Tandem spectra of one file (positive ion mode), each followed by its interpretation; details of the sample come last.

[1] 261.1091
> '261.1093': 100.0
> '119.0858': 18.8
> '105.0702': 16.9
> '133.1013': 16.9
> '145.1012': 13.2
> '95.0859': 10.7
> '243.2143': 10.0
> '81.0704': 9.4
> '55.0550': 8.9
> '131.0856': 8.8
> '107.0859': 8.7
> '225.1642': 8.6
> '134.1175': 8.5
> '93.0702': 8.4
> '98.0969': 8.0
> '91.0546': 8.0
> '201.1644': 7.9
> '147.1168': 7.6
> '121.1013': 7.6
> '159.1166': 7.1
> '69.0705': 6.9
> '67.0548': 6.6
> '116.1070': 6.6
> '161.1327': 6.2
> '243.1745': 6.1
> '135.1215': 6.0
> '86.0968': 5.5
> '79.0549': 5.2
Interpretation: Small ions: 145.1012 C11H13+, 133.1013 C10H13+, 119.0858 C9H11+, 105.0702 C8H9+, 95.0859 C7H11+. Eluted at 160 s.

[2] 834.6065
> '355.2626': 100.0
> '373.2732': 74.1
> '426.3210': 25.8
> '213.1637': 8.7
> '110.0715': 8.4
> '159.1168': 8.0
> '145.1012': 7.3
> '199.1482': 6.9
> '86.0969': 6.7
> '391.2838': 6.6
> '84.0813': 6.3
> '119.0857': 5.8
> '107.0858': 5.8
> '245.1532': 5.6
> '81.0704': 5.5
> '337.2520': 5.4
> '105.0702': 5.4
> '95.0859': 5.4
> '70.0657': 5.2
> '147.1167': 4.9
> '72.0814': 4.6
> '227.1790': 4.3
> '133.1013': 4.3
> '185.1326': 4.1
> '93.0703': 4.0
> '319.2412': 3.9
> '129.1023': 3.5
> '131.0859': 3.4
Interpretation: Tentatively cholic acid, CC(CCC(=O)O)C1CCC2C3C(O)CC4CC(O)CCC4(C)C3CC(O)C12C (C24H40O5, [2M+NH4]+). Class: Steroids and steroid derivatives. This ion alone may not settle the call. Estimated probability 0.53. Eluted at 161 s.

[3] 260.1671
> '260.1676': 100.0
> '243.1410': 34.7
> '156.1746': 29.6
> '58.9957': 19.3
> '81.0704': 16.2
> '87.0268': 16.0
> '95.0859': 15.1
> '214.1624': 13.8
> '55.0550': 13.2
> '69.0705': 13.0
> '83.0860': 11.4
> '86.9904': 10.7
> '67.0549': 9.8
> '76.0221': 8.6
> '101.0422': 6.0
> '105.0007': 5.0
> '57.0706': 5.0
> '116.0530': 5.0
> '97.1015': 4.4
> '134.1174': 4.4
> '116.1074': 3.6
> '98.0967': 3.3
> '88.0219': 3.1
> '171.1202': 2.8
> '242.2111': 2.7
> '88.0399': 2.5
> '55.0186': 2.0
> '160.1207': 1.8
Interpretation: Neutral losses: NH3 to 243.1410, CH2O2 to 214.1624. Fragment formulas: 243.1410 C13H23O2S+, 156.1746 C10H22N+. Tentatively 2-nonyl-1,3-thiazolidine-4-carboxylic acid, CCCCCCCCCC1NC(C(=O)O)CS1 (C13H25NO2S, [M+H]+). Class: Carboxylic acids and derivatives. Estimated probability 0.57. Eluted at 162 s.
Chance of each structure for C13H25NO2S [M+H]+: 0.57 2-nonyl-1,3-thiazolidine-4-carboxylic acid, CCCCCCCCCC1NC(C(=O)O)CS1 | 0.43 none of these

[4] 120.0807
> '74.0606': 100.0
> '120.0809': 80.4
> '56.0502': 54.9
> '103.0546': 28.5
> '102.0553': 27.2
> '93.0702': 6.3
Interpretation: Neutral losses: NH3 to 103.0546. The ion is C8H10N+. A better scan would help confirm this. Eluted at 164 s.

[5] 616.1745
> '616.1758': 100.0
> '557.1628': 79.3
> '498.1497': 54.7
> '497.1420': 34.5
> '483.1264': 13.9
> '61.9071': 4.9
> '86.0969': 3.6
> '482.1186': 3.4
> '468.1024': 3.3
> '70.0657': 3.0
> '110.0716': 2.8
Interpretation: Ranked ion formulas (unconfirmed): C40H26NO6+ 0.10. Eluted at 165 s.

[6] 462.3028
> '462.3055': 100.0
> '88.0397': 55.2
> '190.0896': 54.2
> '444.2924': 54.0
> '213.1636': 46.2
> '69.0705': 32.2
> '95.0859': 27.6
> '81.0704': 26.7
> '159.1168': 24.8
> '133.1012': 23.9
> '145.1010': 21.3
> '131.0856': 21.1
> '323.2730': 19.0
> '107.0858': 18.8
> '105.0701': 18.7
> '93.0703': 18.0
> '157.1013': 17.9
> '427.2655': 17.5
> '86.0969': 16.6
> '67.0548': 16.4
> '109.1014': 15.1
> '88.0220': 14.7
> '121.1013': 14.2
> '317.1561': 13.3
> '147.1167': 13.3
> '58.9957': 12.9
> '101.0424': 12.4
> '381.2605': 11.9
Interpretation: Ranked ion formulas (unconfirmed): C27H44NO3S+ 0.87. Assuming C27H44NO3S+: fragments: 190.0896 C8H16NO2S+, 88.0397 C3H6NO2+. Eluted at 165 s.

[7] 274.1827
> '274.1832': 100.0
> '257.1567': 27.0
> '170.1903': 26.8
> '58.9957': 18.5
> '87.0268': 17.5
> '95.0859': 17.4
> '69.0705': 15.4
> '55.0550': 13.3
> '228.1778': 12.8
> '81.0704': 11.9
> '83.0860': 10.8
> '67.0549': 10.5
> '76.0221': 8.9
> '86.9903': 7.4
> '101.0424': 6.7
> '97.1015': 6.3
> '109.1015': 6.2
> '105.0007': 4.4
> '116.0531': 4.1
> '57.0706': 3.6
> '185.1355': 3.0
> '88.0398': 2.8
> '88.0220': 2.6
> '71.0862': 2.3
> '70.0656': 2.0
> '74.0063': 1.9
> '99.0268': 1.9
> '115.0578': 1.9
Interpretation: Neutral losses: NH3 to 257.1567, CH2O2 to 228.1778. [M+H]+ of C14H27NO2S; a weak lead is 2-decyl-1,3-thiazolidine-4-carboxylic acid, CCCCCCCCCCC1NC(C(=O)O)CS1 or something close to it. Class: Carboxylic acids and derivatives. Estimated probability 0.59. Eluted at 166 s.
Chance of each structure for C14H27NO2S [M+H]+: 0.59 2-decyl-1,3-thiazolidine-4-carboxylic acid, CCCCCCCCCCC1NC(C(=O)O)CS1 | 0.41 none of these

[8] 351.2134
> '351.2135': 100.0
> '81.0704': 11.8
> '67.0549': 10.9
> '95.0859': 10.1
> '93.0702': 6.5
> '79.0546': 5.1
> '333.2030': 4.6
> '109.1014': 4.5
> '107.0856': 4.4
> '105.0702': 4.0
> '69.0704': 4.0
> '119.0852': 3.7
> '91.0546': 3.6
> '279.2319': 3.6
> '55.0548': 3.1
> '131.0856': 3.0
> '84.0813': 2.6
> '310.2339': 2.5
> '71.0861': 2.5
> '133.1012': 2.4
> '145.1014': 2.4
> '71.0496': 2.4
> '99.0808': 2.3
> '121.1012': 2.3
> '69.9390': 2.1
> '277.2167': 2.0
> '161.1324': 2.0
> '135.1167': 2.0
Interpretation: Small ions: 95.0859 C7H11+, 93.0702 C7H9+, 81.0704 C6H9+, 79.0546 C6H7+, 67.0549 C5H7+. Ranked ion formulas (unconfirmed): C15H31N2O7+ 0.10. Eluted at 167 s.

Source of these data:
Species: Golden Syrian hamster
Acquired on: Q Exactive Plus
Study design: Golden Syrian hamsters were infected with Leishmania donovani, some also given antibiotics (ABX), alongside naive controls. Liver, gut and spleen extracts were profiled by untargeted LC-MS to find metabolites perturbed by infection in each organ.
Treatment: no antibiotics
Method: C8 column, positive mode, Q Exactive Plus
Material: gut
Health: uninfected
Data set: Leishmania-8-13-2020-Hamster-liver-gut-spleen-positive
